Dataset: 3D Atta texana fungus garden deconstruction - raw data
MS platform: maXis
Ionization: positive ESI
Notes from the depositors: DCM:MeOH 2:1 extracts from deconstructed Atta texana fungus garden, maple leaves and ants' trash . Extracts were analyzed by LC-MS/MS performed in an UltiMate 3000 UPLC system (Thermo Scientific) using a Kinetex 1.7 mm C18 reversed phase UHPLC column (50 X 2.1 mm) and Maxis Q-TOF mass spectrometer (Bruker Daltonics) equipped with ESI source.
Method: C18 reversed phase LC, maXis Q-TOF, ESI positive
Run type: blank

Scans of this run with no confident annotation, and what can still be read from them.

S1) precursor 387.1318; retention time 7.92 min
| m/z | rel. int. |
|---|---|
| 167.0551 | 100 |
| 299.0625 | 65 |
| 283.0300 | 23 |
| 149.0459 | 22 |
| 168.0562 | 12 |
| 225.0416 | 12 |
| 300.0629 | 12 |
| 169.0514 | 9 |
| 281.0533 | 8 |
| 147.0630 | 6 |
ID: Likely siloxane background ion.

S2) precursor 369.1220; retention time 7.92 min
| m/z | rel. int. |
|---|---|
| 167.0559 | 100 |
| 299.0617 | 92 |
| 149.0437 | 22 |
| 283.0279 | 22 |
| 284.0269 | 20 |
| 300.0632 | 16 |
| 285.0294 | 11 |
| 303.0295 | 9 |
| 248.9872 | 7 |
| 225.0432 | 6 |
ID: Likely siloxane background ion.

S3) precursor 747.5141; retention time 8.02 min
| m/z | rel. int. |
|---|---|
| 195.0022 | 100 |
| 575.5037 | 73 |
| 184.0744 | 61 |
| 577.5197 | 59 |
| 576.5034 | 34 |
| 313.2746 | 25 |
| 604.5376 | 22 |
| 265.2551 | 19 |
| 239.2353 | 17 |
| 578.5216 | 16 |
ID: No confident formula. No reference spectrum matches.

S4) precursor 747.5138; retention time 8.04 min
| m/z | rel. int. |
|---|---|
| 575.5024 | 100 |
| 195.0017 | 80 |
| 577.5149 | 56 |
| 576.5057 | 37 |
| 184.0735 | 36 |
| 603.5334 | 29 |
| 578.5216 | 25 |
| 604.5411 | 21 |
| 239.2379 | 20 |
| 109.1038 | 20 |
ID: No confident formula. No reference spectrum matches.

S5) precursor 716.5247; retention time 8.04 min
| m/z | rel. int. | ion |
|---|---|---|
| 575.5022 | 100 | C37H67O4+ |
| 577.5198 | 58 | C37H69O4+ |
| 576.5081 | 39 |  |
| 184.0702 | 28 |  |
| 578.5197 | 21 |  |
| 573.4866 | 20 | C37H65O4+ |
| 97.1042 | 19 |  |
| 161.1317 | 18 | C12H17+ |
| 282.2812 | 17 |  |
| 306.2834 | 17 |  |
ID: Best ion formula, uncertain: C39H75NO8P+.

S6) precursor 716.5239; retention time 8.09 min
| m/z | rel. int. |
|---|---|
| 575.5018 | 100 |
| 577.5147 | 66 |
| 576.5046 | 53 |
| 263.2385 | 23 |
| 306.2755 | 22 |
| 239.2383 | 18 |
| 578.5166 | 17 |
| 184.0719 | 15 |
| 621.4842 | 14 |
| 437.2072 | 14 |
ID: Composition C39H75NO8P+; not identified further. A better scan would help confirm this.

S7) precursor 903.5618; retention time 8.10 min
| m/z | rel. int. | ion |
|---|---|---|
| 625.2652 | 100 | C35H37N4O7+ |
| 903.5619 | 58 | C55H75N4O7+ precursor |
| 565.2468 | 40 | C33H33N4O5+ |
| 538.2557 | 37 |  |
| 626.2682 | 33 |  |
| 537.2496 | 30 | C32H33N4O4+ |
| 581.2727 | 23 | C34H37N4O5+ |
| 566.2458 | 17 |  |
| 539.2604 | 17 |  |
| 503.2415 | 15 |  |
ID: Best ion formula, uncertain: C55H75N4O7+. This ion alone may not settle the call.

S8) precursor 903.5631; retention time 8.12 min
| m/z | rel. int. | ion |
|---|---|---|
| 625.2654 | 100 | C35H37N4O7+ |
| 903.5652 | 50 | C55H75N4O7+ precursor |
| 538.2553 | 40 | C29H36N3O7+ |
| 565.2442 | 37 | C33H33N4O5+ |
| 626.2693 | 34 |  |
| 537.2526 | 21 | C34H35NO5+• |
| 885.5532 | 19 | C55H73N4O6+ |
| 607.2519 | 14 | C35H35N4O6+ |
| 539.2614 | 13 |  |
| 581.2744 | 13 | C34H37N4O5+ |
ID: Best ion formula, uncertain: C55H75N4O7+. This ion alone may not settle the call.

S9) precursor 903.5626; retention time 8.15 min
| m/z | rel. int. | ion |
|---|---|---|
| 625.2663 | 100 | C35H37N4O7+ |
| 903.5607 | 56 | C55H75N4O7+ precursor |
| 538.2545 | 54 | C29H36N3O7+ |
| 626.2667 | 37 |  |
| 565.2419 | 37 | C33H33N4O5+ |
| 537.2529 | 24 | C34H35NO5+• |
| 607.2561 | 19 | C35H35N4O6+ |
| 885.5501 | 16 | C55H73N4O6+ |
| 503.2441 | 15 |  |
| 566.2501 | 15 | C33H34N4O5+• |
ID: Likely formula C55H74N4O7 ([M+H]+, ion C55H75N4O7+). A better scan would help confirm this.

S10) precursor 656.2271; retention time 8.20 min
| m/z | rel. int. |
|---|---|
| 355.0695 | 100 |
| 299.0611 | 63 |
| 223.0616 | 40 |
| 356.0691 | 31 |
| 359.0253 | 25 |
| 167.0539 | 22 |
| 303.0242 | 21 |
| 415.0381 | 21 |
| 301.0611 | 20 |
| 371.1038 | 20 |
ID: Likely siloxane background ion.

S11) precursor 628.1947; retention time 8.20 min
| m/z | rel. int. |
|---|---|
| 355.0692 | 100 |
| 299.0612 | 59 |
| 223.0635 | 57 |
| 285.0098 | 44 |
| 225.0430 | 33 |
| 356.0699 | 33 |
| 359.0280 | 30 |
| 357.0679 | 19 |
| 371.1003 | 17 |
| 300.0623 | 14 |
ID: Likely siloxane background ion.

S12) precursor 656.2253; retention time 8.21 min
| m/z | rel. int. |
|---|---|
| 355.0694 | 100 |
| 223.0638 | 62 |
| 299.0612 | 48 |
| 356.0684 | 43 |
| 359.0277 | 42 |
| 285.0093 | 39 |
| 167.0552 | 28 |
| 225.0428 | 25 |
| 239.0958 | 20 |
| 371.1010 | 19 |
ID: Likely siloxane background ion.

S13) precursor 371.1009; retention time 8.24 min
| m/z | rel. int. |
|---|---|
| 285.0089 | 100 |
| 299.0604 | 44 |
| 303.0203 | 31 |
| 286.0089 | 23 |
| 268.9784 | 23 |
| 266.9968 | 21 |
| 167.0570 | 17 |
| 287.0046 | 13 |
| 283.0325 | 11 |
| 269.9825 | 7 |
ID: Likely siloxane background ion.

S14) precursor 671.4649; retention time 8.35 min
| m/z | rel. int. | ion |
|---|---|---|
| 573.4865 | 100 | C37H65O4+ |
| 261.2212 | 56 | C18H29O+ |
| 239.2348 | 42 |  |
| 575.5036 | 38 | C37H67O4+ |
| 577.5169 | 37 |  |
| 109.1008 | 27 | C8H13+ |
| 313.2712 | 26 |  |
| 263.2347 | 23 |  |
| 574.4925 | 22 |  |
| 95.0850 | 18 | C7H11+ |
ID: Likely formula C37H67O8P ([M+H]+, ion C37H68O8P+).

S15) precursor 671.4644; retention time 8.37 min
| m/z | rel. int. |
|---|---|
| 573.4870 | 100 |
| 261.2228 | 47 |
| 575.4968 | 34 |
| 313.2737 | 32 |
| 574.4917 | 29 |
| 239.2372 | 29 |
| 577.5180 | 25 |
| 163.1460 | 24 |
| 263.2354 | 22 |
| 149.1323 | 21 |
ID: Likely formula C37H67O8P ([M+H]+, ion C37H68O8P+).

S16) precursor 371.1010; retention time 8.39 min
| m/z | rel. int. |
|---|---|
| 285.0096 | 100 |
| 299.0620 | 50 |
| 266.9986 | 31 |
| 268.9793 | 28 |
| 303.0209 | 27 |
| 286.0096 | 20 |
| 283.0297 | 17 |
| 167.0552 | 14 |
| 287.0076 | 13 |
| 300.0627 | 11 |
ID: Likely siloxane background ion.

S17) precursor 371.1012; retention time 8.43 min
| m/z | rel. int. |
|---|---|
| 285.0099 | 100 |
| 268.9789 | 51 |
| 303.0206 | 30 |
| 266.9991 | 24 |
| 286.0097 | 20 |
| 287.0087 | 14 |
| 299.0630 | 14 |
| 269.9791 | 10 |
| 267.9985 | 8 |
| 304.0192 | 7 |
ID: Likely siloxane background ion.

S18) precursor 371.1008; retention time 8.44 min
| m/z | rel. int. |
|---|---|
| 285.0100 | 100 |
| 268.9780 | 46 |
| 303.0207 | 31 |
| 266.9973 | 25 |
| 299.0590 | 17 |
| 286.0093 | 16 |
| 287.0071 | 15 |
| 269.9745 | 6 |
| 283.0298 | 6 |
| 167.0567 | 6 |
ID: Likely siloxane background ion.

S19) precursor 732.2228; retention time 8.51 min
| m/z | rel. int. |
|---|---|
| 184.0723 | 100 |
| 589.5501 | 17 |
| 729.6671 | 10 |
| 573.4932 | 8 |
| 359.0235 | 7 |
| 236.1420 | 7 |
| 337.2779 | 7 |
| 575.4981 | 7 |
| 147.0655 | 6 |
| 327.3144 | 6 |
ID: No confident formula. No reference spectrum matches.

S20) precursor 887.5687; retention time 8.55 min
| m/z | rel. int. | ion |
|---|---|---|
| 591.2598 | 100 | C35H35N4O5+ |
| 609.2690 | 65 | C35H37N4O6+ |
| 592.2614 | 53 |  |
| 531.2388 | 20 | C33H31N4O3+ |
| 610.2710 | 18 |  |
| 608.2626 | 17 | C35H36N4O6+• |
| 887.5782 | 14 |  |
| 593.2667 | 11 |  |
| 549.2552 | 11 |  |
| 532.2426 | 8 |  |
ID: Best ion formula, uncertain: C55H75N4O6+. This ion alone may not settle the call.

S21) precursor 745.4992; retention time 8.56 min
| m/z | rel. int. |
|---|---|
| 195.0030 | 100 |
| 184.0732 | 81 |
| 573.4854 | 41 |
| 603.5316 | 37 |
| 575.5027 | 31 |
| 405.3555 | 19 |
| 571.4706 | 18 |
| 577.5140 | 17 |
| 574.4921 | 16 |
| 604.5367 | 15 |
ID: No confident formula. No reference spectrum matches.

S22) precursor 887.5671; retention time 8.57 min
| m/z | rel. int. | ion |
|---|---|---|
| 591.2602 | 100 | C35H35N4O5+ |
| 609.2699 | 40 | C35H37N4O6+ |
| 592.2586 | 33 | C36H36N2O6+• |
| 608.2615 | 17 | C35H36N4O6+• |
| 549.2518 | 15 | C33H33N4O4+ |
| 610.2748 | 12 |  |
| 559.2327 | 12 | C34H31N4O4+ |
| 887.5631 | 12 | C55H75N4O6+ precursor |
| 531.2391 | 12 | C33H31N4O3+ |
| 532.2407 | 9 |  |
ID: Best ion formula, uncertain: C55H75N4O6+. This ion alone may not settle the call.

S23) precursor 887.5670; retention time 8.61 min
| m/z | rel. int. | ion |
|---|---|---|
| 591.2587 | 100 | C35H35N4O5+ |
| 609.2709 | 43 | C35H37N4O6+ |
| 592.2664 | 30 | C37H38NO6+ |
| 610.2736 | 20 |  |
| 608.2599 | 14 | C35H36N4O6+• |
| 593.2686 | 12 |  |
| 887.5657 | 11 | C55H75N4O6+ precursor |
| 531.2388 | 10 | C33H31N4O3+ |
| 559.2336 | 10 | C34H31N4O4+ |
| 549.2497 | 6 | C33H33N4O4+ |
ID: Best ion formula, uncertain: C55H75N4O6+. This ion alone may not settle the call.

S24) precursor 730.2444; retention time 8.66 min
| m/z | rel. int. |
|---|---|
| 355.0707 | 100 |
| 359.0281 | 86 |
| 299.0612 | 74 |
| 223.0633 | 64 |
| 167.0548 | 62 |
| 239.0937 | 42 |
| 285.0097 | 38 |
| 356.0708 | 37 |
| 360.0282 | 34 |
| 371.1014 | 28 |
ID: Likely siloxane background ion.

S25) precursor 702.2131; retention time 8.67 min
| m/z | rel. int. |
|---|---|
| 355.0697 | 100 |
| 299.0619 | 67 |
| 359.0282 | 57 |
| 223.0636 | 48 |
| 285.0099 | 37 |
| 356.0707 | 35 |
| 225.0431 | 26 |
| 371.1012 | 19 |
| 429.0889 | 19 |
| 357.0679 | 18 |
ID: Likely siloxane background ion.

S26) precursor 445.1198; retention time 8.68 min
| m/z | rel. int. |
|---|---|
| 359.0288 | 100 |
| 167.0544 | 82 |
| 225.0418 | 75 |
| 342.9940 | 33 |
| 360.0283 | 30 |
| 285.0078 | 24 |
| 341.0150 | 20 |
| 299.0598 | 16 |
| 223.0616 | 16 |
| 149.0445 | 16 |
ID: Likely siloxane background ion.

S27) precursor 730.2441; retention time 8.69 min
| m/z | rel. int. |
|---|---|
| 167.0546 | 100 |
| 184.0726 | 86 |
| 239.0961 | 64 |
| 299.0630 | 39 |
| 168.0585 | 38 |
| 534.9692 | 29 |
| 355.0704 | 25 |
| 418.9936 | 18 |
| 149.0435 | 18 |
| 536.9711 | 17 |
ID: Likely siloxane background ion. A better scan would help confirm this.

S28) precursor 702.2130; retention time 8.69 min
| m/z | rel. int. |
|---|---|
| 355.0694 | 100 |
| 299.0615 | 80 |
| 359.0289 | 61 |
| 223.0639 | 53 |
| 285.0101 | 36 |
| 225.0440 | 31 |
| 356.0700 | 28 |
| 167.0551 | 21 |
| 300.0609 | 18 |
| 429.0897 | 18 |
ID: Likely siloxane background ion.

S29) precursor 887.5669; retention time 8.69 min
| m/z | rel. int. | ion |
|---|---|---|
| 591.2594 | 100 | C35H35N4O5+ |
| 609.2703 | 47 | C35H37N4O6+ |
| 592.2646 | 40 |  |
| 610.2734 | 20 |  |
| 608.2632 | 15 | C35H36N4O6+• |
| 887.5676 | 13 | C55H75N4O6+ precursor |
| 531.2387 | 12 | C33H31N4O3+ |
| 559.2343 | 11 | C34H31N4O4+ |
| 549.2507 | 9 | C33H33N4O4+ |
| 593.2676 | 8 |  |
ID: Best ion formula, uncertain: C55H75N4O6+. This ion alone may not settle the call.

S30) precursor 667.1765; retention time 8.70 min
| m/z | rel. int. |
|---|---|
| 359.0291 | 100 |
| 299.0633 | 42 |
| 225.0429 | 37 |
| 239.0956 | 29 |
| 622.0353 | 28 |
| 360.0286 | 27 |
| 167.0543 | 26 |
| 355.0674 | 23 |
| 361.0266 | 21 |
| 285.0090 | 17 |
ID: Likely siloxane background ion.

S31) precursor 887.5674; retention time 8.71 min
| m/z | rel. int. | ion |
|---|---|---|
| 591.2591 | 100 | C35H35N4O5+ |
| 609.2690 | 47 | C35H37N4O6+ |
| 592.2630 | 38 |  |
| 610.2734 | 17 |  |
| 608.2616 | 16 | C35H36N4O6+• |
| 531.2387 | 15 | C33H31N4O3+ |
| 887.5679 | 12 | C55H75N4O6+ precursor |
| 559.2325 | 11 | C34H31N4O4+ |
| 549.2504 | 10 | C33H33N4O4+ |
| 593.2678 | 9 |  |
ID: Best ion formula, uncertain: C55H75N4O6+. This spectrum alone may not be enough to confirm it.
Structure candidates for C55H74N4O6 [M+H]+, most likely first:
Bacteriochlorophyll B, CC=C1c2cc3[nH]c4c(c3C)C(=O)C(C(=O)OC)c4c3nc(cc4[nH]c(cc(n2)C1C)c(C(C)=O)c4C)C(C)C3CCC(=O)OCC=C(C)CCCC(C)CCCC(C)CCCC(C)C (0.10)
C=Cc1c2[nH]c(c1C)C=C1NC(=C3c4[nH]c(c(C)c4C(=O)C3C(=O)OC)C=c3[nH]c(c(C=O)c3CC)=C2)C(CCC(=O)OCC=C(C)CCCC(C)CCCC(C)CCCC(C)C)C1C (0.03)
none of these (0.87)

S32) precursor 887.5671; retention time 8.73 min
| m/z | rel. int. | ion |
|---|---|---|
| 591.2595 | 100 | C35H35N4O5+ |
| 609.2693 | 49 | C35H37N4O6+ |
| 592.2626 | 37 |  |
| 610.2737 | 17 |  |
| 608.2617 | 16 | C35H36N4O6+• |
| 531.2397 | 14 | C33H31N4O3+ |
| 887.5661 | 12 | C55H75N4O6+ precursor |
| 549.2485 | 12 | C33H33N4O4+ |
| 559.2321 | 12 | C34H31N4O4+ |
| 593.2651 | 8 |  |
ID: Best ion formula, uncertain: C55H75N4O6+. This ion alone may not settle the call.

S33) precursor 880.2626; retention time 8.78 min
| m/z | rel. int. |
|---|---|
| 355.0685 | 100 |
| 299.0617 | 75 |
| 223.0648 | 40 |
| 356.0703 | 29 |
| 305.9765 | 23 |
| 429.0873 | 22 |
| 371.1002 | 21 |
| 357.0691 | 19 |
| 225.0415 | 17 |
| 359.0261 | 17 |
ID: Likely siloxane background ion.

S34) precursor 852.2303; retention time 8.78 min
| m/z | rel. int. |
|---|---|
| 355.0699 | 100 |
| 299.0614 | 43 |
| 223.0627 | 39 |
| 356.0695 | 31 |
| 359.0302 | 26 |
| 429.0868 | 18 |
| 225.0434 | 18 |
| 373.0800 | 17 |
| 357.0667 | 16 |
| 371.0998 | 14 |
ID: Likely siloxane background ion.
